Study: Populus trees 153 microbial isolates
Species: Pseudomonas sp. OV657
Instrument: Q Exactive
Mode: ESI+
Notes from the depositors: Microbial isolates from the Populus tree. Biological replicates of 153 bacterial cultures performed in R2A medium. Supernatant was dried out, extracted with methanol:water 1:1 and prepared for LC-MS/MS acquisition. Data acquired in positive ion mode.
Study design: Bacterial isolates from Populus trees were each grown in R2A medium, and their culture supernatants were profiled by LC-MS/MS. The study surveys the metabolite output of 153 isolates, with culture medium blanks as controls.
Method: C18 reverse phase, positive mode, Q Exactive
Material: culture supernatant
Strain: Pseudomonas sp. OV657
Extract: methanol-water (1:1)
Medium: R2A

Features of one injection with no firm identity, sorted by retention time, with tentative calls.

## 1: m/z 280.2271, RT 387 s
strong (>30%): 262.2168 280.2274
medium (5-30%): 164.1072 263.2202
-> C17H30NO2+; most likely C17H29NO2 as [M+H]+. No structure assigned.
Assigned peaks: 164.1072 C10H14NO+; 262.2168 C17H28NO+ (H2O lost); 280.2274 precursor

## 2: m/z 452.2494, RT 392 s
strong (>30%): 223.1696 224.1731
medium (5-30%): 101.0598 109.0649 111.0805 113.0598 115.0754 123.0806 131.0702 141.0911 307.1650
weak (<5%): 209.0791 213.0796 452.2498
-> C20H38NO10+; most likely C20H34O10 as [M+NH4]+. No structure assigned. Another ion of the same compound would help confirm this.
Assigned peaks: 101.0598 C5H9O2+; 109.0649 C7H9O+; 111.0805 C7H11O+; 113.0598 C6H9O2+; 115.0754 C6H11O2+; 123.0806 C8H11O+; 131.0702 C6H11O3+; 141.0911 C8H13O2+; 223.1696 C14H23O2+; 452.2498 precursor

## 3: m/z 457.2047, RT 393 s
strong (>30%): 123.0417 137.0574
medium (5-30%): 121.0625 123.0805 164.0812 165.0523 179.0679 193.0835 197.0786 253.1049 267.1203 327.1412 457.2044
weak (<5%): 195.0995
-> C20H34NaO10+; most likely C20H34O10 as [M+Na]+. No structure assigned.
Assigned peaks: 121.0625 C6H10NaO+; 123.0417 C5H8NaO2+; 123.0805 C8H11O+; 137.0574 C6H10NaO2+; 165.0523 C7H10NaO3+; 179.0679 C8H12NaO3+; 193.0835 C9H14NaO3+; 195.0995 C9H16NaO3+; 197.0786 C8H14NaO4+; 253.1049 C11H18NaO5+; 267.1203 C12H20NaO5+; 327.1412 C14H24NaO7+; 457.2044 precursor

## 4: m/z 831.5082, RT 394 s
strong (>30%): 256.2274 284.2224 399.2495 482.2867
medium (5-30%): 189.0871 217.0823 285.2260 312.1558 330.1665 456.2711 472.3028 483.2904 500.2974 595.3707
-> Ion formula probably C39H71N6O13+.
Assigned peaks: 189.0871 C7H13N2O4+; 217.0823 C8H13N2O5+; 256.2274 C15H30NO2+; 284.2224 C16H30NO3+; 312.1558 C14H22N3O5+; 330.1665 C14H24N3O6+; 456.2711 C22H38N3O7+; 472.3028 C23H42N3O7+; 482.2867 C24H40N3O7+; 500.2974 C24H42N3O8+

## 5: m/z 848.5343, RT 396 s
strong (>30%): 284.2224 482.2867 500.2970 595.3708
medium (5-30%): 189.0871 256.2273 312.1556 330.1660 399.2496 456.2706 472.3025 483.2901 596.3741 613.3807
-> Ion formula probably C39H74N7O13+.
Assigned peaks: 189.0871 C7H13N2O4+; 256.2273 C15H30NO2+; 284.2224 C16H30NO3+; 312.1556 C14H22N3O5+; 330.1660 C14H24N3O6+; 472.3025 C23H42N3O7+; 482.2867 C24H40N3O7+; 500.2970 C24H42N3O8+

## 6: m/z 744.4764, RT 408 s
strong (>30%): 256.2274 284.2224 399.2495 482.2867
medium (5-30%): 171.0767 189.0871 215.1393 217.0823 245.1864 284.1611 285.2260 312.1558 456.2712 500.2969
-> C36H66N5O11+; most likely C36H65N5O11 as [M+H]+. No structure assigned.
Assigned peaks: 171.0767 C7H11N2O3+; 189.0871 C7H13N2O4+; 215.1393 C10H19N2O3+; 217.0823 C8H13N2O5+; 245.1864 C12H25N2O3+; 256.2274 C15H30NO2+; 284.1611 C13H22N3O4+; 284.2224 C16H30NO3+; 312.1558 C14H22N3O5+; 399.2495 C20H35N2O6+; 456.2712 C22H38N3O7+; 482.2867 C24H40N3O7+; 500.2969 C24H42N3O8+

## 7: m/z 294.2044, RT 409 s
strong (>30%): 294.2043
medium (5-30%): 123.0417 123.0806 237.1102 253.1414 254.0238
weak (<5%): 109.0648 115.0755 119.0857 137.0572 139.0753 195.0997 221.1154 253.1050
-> Ion formula probably C15H29NNaO3+.
Assigned peaks: 109.0648 C7H9O+; 115.0755 C6H11O2+; 119.0857 C9H11+; 123.0417 C5H8NaO2+; 123.0806 C8H11O+; 137.0572 C6H10NaO2+; 139.0753 C8H11O2+; 195.0997 C9H16NaO3+ (C6H13N lost); 221.1154 C11H18NaO3+ (C4H11N lost); 294.2043 precursor
Structure candidates for C15H29NO3 [M+Na]+, most likely first: Gly-C13:0, CCCCCCCCCCCCC(=O)NCC(=O)O: 9%; CCC(C)C(NC(=O)CCCCCC(C)C)C(=O)O (in silico): 3%; CCC(C)CCCCC(=O)NC(CC(C)C)C(=O)O (in silico): 3%; none of these: 85%

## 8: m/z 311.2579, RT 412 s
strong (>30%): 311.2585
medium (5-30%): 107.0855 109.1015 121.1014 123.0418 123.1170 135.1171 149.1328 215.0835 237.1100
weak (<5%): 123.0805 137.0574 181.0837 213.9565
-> A weak lead: MG 16:1, C19H36O4, [M+H-H2O]+.
Assigned peaks: 107.0855 C8H11+; 109.1015 C8H13+; 121.1014 C9H13+; 123.0805 C8H11O+; 123.1170 C9H15+; 135.1171 C10H15+; 149.1328 C11H17+; 311.2585 precursor

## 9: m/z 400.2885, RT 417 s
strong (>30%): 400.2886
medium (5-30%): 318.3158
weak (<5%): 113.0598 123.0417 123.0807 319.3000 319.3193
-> Formula candidates: C22H42NO3S+ (76% of fragment height). The first would be C22H41NO3S as [M+H]+. If C22H42NO3S+: fragments: 319.3000 C22H39O+, 318.3158 C22H40N+, 123.0807 C8H11O+.

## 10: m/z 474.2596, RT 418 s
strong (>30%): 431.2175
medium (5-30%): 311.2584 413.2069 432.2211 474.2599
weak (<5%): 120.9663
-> A weak lead: LPE 16:1, C21H42NO7P, [M+Na]+.
Assigned peaks: 311.2584 C19H35O3+; 413.2069 C19H35NaO6P+ (C2H7NO lost); 431.2175 C19H37NaO7P+ (C2H5N lost); 474.2599 precursor

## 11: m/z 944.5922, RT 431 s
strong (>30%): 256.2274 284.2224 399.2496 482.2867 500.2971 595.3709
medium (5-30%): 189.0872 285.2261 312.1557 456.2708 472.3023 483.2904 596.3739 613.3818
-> C45H82N7O14+; most likely C45H81N7O14 as [M+H]+. No structure assigned.
Assigned peaks: 189.0872 C7H13N2O4+; 256.2274 C15H30NO2+; 284.2224 C16H30NO3+; 312.1557 C14H22N3O5+

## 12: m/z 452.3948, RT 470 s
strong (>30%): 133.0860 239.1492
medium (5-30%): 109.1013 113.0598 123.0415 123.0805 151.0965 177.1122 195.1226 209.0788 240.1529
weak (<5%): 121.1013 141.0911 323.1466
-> C24H54NO6+; most likely C24H50O6 as [M+NH4]+. No structure assigned.
Assigned peaks: 109.1013 C8H13+; 113.0598 C6H9O2+; 121.1013 C9H13+; 123.0805 C8H11O+; 141.0911 C8H13O2+; 151.0965 C6H15O4+; 195.1226 C8H19O5+; 239.1492 C10H23O6+
Structure candidates for C24H50O6 [M+NH4]+, most likely first: CCCCCCCCCCCCCCOCCOCCOCCOCCOCCO: 30%; CCCCCCCCCCCCC(C)OCCOCCOCCOCCOCCO (in silico): 5%; none of these: 65%

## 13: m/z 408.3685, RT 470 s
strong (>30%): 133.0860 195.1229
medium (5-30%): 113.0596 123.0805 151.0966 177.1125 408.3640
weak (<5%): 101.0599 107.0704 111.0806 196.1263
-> [M+NH4]+ of C22H46O5; a weak lead is 2-[2-[2-(2-tetradecoxyethoxy)ethoxy]ethoxy]ethanol, CCCCCCCCCCCCCCOCCOCCOCCOCCO or something close to it.
Assigned peaks: 113.0596 C6H9O2+; 123.0805 C8H11O+; 151.0966 C6H15O4+; 195.1229 C8H19O5+; 408.3640 precursor
Structure candidates for C22H46O5 [M+NH4]+, most likely first: 2-[2-[2-(2-tetradecoxyethoxy)ethoxy]ethoxy]ethanol, CCCCCCCCCCCCCCOCCOCCOCCOCCO: 69%; none of these: 31%

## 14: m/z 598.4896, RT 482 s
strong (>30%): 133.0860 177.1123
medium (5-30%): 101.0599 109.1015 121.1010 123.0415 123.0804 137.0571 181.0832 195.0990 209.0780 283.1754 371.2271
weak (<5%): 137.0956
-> Ion formula probably C31H68NO9+.
Assigned peaks: 101.0599 C5H9O2+; 109.1015 C8H13+; 121.1010 C9H13+; 123.0804 C8H11O+; 137.0956 C9H13O+; 283.1754 C12H27O7+; 371.2271 C16H35O9+
Structure candidates for C31H64O9 [M+NH4]+, most likely first: CCCCCCCCCCCCCCCOCCOCCOCCOCCOCCOCCOCCOCCO: 35%; none of these: 65%

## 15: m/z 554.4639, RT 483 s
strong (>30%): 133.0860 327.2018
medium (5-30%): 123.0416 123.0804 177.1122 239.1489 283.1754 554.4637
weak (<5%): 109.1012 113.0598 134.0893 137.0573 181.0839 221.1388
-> By mass alone: 133.0860 C6H13O3+, 123.0804 C8H11O+. Often a marker: 133.0860 (polyethylene glycol unit); isomers are possible.
